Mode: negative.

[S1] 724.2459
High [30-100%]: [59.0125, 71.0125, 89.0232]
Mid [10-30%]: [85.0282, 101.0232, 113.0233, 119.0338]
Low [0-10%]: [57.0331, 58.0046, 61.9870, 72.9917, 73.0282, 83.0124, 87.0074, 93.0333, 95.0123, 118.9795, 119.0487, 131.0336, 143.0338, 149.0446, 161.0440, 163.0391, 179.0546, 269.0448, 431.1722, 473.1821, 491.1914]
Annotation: Tentative composition C40H40Cl2N5O4-. CE 27.5.
Peaks: 473.1821 C31H31Cl2-; 163.0391 C4H8ClN4O-; 113.0233 C3H3N3O2-•

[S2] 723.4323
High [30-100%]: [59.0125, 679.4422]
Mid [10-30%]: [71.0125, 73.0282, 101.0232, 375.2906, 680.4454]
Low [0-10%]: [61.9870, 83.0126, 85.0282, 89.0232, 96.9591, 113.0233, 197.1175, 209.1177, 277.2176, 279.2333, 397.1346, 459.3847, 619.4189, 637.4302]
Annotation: C39H63O12-; most likely C39H64O12 as [M-H]-. No structure assigned. CE 27.5.
Peaks: 679.4422 C38H63O10- (CO2 lost); 397.1346 C15H25O12-; 375.2906 C24H39O3-; 277.2176 C18H29O2-; 209.1177 C12H17O3-

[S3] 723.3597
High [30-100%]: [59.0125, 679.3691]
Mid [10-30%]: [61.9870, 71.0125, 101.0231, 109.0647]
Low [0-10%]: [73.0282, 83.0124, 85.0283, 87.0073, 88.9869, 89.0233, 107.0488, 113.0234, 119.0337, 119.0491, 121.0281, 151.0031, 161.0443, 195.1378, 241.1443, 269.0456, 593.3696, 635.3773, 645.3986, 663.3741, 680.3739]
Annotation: Ion formula C37H55O14-; adduct and structure open. CE 27.5.

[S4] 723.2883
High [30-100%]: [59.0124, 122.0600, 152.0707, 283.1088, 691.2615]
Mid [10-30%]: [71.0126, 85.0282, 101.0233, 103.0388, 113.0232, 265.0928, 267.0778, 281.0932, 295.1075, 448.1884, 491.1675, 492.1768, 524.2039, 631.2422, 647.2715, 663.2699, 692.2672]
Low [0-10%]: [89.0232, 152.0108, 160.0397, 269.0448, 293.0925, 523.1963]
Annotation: Candidate ion formulas, none certain: C36H43N4O12- (score 0.28, explains 92%). CE 27.5.

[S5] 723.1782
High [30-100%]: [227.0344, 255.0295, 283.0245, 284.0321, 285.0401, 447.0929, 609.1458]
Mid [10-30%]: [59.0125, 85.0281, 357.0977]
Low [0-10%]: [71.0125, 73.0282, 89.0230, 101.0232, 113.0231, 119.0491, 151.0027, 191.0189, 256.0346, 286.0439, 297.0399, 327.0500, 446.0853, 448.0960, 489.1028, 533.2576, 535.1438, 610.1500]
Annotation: C32H35O19-; most likely C32H36O19 as [M-H]-. No structure assigned. CE 27.5.
Peaks: 609.1458 C27H29O16- (C5H6O3 lost); 447.0929 C21H19O11-; 357.0977 C19H17O7-; 285.0401 C15H9O6-; 284.0321 C15H8O6-•; 227.0344 C13H7O4-

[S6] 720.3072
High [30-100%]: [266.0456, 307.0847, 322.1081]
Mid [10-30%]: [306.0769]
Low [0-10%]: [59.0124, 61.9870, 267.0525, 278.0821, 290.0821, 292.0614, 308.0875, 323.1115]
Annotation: Unassigned. CE 27.5.

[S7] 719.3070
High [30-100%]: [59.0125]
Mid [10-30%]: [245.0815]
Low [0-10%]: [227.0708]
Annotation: Ion formula C40H47O12-; adduct and structure open. CE 27.5.

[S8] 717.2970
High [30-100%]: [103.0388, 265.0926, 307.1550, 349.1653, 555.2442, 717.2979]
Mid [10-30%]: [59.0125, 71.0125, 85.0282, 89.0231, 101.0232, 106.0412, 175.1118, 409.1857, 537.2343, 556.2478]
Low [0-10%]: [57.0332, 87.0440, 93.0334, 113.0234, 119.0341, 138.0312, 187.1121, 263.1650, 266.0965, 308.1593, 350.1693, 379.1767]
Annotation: Neutral losses: C6H10O5 to 555.2442, C6H12O6 to 537.2343. Small ions: 106.0412 C5H4N3-. CE 27.5.

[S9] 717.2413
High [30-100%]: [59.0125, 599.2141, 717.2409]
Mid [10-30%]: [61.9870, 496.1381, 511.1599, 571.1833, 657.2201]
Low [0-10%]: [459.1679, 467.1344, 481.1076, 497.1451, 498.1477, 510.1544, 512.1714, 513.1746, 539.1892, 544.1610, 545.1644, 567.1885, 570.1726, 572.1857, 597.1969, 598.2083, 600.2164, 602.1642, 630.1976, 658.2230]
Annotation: Neutral losses: C2H4O2 to 657.2201, C6H10O4 to 571.1833. CE 27.5.

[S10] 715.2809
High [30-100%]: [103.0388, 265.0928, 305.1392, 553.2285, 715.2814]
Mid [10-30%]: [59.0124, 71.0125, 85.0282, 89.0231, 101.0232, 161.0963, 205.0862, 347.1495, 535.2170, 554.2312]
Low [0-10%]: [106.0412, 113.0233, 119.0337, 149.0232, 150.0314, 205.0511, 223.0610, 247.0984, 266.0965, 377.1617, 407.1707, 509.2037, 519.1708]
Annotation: Neutral losses: C6H10O5 to 553.2285, C6H12O6 to 535.2170. Small ions: 150.0314 C6H4N3O2-, 106.0412 C5H4N3-. CE 27.5.

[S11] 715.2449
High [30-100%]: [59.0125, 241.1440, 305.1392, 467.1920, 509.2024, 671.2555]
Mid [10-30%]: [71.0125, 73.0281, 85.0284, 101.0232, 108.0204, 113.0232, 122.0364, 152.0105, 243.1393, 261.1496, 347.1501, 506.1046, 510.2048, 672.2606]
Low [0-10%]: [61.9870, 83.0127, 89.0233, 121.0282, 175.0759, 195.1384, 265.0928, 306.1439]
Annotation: Neutral losses: CO2 to 671.2555. Small ions: 122.0364 C5H4N3O-, 108.0204 C4H2N3O-. CE 27.5.

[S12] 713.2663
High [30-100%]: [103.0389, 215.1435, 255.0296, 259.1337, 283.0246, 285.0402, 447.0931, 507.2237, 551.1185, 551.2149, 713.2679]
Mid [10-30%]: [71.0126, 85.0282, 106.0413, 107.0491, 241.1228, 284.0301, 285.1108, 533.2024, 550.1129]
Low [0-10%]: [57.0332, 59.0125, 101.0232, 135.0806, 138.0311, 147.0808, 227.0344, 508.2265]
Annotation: Neutral losses: C6H10O5 to 551.2149, C6H12O6 to 533.2024. Small ions: 138.0311 C5H4N3O2-, 106.0413 C5H4N3-. CE 27.5.

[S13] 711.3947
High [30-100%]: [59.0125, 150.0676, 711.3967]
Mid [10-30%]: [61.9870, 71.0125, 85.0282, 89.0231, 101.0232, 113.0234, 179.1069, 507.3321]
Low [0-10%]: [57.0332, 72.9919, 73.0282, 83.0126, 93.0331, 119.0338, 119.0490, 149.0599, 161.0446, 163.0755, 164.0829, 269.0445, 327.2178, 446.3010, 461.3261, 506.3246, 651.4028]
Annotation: Tentative composition C37H59O13-. CE 27.5.

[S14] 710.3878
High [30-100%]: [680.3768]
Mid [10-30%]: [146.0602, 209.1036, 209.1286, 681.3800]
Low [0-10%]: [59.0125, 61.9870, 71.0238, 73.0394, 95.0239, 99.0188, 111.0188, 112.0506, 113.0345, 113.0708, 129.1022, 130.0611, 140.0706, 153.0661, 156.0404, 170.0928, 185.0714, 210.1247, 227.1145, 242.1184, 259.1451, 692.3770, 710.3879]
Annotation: Not annotated. CE 27.5.

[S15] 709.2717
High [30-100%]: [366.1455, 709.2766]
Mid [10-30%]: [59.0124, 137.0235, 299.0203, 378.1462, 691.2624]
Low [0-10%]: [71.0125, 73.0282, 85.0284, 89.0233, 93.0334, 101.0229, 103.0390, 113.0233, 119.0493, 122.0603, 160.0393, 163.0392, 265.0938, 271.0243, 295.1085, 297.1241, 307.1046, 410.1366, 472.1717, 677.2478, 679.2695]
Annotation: Neutral losses: H2O to 691.2624, CH4O to 677.2478. Candidate ion formulas, none certain: C35H41N4O12- (score 0.12, explains 100%). CE 27.5.

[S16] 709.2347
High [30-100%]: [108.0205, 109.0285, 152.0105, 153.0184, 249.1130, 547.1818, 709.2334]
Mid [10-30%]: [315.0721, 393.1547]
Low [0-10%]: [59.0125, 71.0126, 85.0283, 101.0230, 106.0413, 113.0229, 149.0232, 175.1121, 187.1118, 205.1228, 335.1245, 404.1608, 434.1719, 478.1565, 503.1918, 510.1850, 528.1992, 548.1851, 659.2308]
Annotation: Neutral losses: C6H10O5 to 547.1818. Small ions: 108.0205 C4H2N3O-, 106.0413 C5H4N3-. Candidate ion formulas, none certain: C27H42N4O16P- (score 0.10, explains 100%). CE 27.5.

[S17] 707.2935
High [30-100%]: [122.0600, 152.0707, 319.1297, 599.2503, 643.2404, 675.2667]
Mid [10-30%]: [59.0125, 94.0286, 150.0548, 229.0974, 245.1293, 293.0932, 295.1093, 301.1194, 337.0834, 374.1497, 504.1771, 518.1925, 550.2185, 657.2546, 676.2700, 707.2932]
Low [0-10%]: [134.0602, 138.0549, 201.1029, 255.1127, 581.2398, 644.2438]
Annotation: C36H43N4O11-; most likely C36H44N4O11 as [M-H]-. No structure assigned. CE 27.5.
Peaks: 707.2932 C36H43N4O11- (precursor); 675.2667 C35H39N4O10- (CH4O lost); 643.2404 C34H35N4O9- (C2H8O2 lost); 550.2185 C26H34N2O11-•; 518.1925 C28H28N3O7- (C8H15NO4 lost); 504.1771 C27H26N3O7-; 374.1497 C19H22N2O6-•; 337.0834 C18H13N2O5-; 319.1297 C16H19N2O5-; 301.1194 C16H17N2O4-; 295.1093 C17H15N2O3-; 293.0932 C17H13N2O3-; 245.1293 C14H17N2O2-; 201.1029 C12H13N2O-; 152.0707 C6H8N4O-•; 150.0548 C6H6N4O-•; 122.0600 C5H6N4-•

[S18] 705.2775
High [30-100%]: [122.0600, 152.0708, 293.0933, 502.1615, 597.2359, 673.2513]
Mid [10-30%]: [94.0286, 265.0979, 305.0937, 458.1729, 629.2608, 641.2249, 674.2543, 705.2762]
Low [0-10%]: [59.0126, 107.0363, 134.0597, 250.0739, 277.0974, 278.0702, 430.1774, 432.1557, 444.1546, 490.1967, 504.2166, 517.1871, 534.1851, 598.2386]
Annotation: Neutral losses: CH4O to 673.2513. Small ions: 107.0363 C4H3N4-. Candidate ion formulas, none certain: C36H41N4O11- (score 0.09, explains 95%). CE 27.5.

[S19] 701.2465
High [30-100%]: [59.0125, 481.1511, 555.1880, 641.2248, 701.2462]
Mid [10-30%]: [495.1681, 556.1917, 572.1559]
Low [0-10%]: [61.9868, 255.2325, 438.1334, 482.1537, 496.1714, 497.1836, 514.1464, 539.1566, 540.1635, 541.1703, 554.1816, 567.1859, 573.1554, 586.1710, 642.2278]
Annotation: Not annotated. CE 27.5.

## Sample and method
Organism listed for the study: Citrus trifoliata
Mass spectrometer: Q Exactive
Title: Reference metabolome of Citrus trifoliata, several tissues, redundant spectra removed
